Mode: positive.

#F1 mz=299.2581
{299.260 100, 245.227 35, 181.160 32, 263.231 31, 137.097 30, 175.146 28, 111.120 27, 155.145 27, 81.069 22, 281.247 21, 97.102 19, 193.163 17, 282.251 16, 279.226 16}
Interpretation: Neutral losses: H2O to 281.247, 3 H2O to 245.227. RT = 715 s

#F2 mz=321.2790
{321.278 100 <C21H37O2+ precursor>, 95.085 76 <C7H11+>, 109.101 72 <C8H13+>, 81.070 30 <C6H9+>, 289.251 24, 163.148 24 <C12H19+>, 191.143 22 <C13H19O+>, 271.246 21, 179.179 20 <C13H23+>, 97.102 19 <C7H13+>, 121.102 17 <C9H13+>, 123.117 16 <C9H15+>, 173.134 16, 137.131 14}
Interpretation: C21H37O2+; most likely C21H36O2 as [M+H]+. No structure assigned. Confidence 0.90. RT = 703 s

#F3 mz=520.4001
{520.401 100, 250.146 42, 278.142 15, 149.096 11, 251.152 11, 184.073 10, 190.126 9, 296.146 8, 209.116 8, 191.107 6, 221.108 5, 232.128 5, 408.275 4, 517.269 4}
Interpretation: Fragments with one fitting formula: 149.096 C10H13O+. RT = 739 s

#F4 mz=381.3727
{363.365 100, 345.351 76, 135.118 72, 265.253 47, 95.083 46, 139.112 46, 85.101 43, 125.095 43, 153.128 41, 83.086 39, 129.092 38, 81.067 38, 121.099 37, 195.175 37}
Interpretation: The ion is C25H49O2+. RT = 697 s

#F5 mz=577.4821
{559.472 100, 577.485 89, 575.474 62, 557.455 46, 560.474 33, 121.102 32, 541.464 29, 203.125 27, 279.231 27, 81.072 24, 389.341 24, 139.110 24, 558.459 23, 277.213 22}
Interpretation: The ion is C36H65O5+. RT = 688 s

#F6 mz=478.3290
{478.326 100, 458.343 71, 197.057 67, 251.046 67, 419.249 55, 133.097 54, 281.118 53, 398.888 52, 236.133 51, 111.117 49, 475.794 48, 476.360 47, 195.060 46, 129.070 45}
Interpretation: Tentative composition C24H49NO6P+. This scan alone may not settle the call. RT = 748 s

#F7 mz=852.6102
{184.073 100 <C5H15NO4P+>, 808.005 13, 834.604 12, 849.579 11, 835.605 10, 125.000 6 <C2H6O4P+>, 836.604 5, 850.578 5, 665.515 4}
Interpretation: A weak lead: PC 40:5;O, C48H86NO9P, [M+H]+. The call may need more than this one scan. Confidence 0.55. RT = 779 s

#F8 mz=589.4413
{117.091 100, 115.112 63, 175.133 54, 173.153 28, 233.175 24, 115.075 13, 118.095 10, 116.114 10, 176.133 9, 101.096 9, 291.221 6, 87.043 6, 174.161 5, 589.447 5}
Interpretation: Fragments with one fitting formula: 173.153 C10H21O2+, 117.091 C6H13O2+, 115.112 C7H15O+, 115.075 C6H11O2+, 101.096 C6H13O+. Ranked ion formulas (unconfirmed): C31H61N2O8+ (score 0.31, explains 73%). RT = 739 s

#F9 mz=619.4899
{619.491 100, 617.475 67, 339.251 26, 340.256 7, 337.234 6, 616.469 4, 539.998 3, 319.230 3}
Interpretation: Tentative composition C36H68NaO6+. This scan alone may not settle the call. RT = 711 s

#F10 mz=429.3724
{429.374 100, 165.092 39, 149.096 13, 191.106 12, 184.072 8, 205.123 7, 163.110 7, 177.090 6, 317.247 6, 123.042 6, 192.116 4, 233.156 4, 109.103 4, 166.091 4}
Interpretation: The ion is C29H49O2+. RT = 768 s

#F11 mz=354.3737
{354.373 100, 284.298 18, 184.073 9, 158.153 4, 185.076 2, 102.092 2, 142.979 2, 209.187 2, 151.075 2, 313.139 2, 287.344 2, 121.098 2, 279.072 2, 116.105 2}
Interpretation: Fragments with one fitting formula: 121.098 C4H13N2O2+. RT = 735 s

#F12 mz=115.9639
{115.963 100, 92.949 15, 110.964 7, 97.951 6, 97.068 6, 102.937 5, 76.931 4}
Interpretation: Reads as inorganic or metal-containing ion. Confidence 0.80. RT = 764 s

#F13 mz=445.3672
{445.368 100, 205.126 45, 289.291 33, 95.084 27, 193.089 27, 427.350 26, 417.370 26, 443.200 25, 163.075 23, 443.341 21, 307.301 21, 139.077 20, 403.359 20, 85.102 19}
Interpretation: Tentative composition C29H49O3+. Much of the strong signal is not assigned to this ion. RT = 766 s

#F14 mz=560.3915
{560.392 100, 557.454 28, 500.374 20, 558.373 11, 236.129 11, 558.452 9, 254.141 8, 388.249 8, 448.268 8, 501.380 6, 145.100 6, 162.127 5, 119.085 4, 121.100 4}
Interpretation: Tentative composition C31H55NNaO6+. RT = 704 s

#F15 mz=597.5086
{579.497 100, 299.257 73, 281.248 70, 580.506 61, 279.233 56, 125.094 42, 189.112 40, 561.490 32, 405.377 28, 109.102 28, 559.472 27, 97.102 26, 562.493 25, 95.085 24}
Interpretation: Tentative composition C36H69O6+. RT = 721 s

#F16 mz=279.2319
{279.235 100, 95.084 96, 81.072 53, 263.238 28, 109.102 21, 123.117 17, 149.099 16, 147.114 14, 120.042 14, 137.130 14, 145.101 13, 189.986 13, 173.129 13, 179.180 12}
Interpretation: Fragments with one fitting formula: 123.117 C9H15+. RT = 695 s

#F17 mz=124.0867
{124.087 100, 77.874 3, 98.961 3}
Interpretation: The ion is C6H10N3+. This scan alone may not settle the call. RT = 747 s

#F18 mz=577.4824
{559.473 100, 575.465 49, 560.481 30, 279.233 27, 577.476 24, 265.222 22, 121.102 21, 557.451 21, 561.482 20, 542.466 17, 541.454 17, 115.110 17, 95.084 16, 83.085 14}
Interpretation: The ion is C36H65O5+. RT = 727 s

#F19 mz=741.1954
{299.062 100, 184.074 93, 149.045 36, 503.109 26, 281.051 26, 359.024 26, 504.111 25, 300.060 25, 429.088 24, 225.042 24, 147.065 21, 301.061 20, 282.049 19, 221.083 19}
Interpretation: Fragments with one fitting formula: 149.045 C5H9O5+, 147.065 C6H11O4+. RT = 774 s

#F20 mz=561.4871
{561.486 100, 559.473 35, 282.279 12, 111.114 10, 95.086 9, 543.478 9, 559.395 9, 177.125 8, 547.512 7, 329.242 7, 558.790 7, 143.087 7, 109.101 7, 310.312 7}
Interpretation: Tentative composition C36H65O4+. RT = 777 s

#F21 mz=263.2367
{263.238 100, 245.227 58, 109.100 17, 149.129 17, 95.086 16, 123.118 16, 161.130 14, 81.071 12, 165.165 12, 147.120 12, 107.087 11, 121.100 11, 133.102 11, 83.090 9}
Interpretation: The ion is C18H31O+. This scan alone may not settle the call. RT = 690 s

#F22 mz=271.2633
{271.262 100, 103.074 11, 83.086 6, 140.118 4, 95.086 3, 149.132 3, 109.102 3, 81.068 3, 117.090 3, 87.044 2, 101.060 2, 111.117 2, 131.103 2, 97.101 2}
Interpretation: The ion is C17H35O2+. RT = 719 s

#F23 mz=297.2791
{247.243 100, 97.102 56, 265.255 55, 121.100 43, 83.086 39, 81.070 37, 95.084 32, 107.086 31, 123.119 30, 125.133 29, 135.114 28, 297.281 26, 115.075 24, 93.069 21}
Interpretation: The ion is C19H37O2+. This scan alone may not settle the call. RT = 725 s

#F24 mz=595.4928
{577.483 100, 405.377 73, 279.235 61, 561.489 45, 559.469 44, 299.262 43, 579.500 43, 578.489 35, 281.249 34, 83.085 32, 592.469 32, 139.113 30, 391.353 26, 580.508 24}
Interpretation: Tentative composition C36H67O6+. This scan alone may not settle the call. RT = 708 s

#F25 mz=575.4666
{557.455 100 <C36H61O4+ (H2O lost)>, 575.464 41 <C36H63O5+ precursor>, 389.344 37, 559.463 35, 558.463 35 <C36H62O4+•>, 403.358 34 <C27H47O2+>, 279.231 31 <C18H31O2+>, 291.231 31 <C19H31O2+>, 573.441 24, 95.085 21 <C7H11+>, 123.116 20 <C9H15+>, 81.069 17 <C6H9+>, 109.101 17 <C8H13+>, 539.445 15 <C36H59O3+ (2 H2O lost)>}
Interpretation: Tentative composition C36H63O5+. Confidence 0.73. RT = 702 s

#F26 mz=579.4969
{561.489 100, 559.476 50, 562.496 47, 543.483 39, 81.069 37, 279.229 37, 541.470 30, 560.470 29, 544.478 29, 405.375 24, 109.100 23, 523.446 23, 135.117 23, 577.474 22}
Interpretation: The ion is C36H67O5+. This scan alone may not settle the call. RT = 762 s

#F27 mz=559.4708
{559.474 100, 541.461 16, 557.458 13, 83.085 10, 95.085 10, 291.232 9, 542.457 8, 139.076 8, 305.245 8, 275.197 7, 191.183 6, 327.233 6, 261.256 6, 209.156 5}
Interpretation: The ion is C36H63O4+. This scan alone may not settle the call. RT = 759 s

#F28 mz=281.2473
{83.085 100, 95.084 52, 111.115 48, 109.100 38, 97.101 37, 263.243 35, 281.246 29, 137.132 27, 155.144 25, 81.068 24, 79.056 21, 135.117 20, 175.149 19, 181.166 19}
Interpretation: The ion is C18H33O2+. This scan alone may not settle the call. RT = 715 s

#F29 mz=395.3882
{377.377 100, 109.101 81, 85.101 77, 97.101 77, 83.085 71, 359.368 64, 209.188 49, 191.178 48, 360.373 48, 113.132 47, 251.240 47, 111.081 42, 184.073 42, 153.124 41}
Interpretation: Neutral losses: H2O to 377.377, 2 H2O to 359.368. Ranked ion formulas (unconfirmed): C26H51O2+ (score 0.94, explains 50%). Top candidate: [M+H]+ of C26H50O2. If C26H51O2+: fragments: 377.377 C26H49O+, 359.368 C26H47+, 113.132 C8H17+, 111.081 C7H11O+, 109.101 C8H13+, 97.101 C7H13+, 85.101 C6H13+, 83.085 C6H11+. RT = 719 s

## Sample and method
Organism or sample type: Homo sapiens
Mass spectrometer: maXis 4G
Preparation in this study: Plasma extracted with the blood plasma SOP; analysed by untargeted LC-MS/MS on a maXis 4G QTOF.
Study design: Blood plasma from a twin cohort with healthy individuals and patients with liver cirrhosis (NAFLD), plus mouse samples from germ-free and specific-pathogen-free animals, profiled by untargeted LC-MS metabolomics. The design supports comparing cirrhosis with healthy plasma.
Material: blood plasma
Clinical group: healthy
Data set: Nobel twin study blood plasma
Accession: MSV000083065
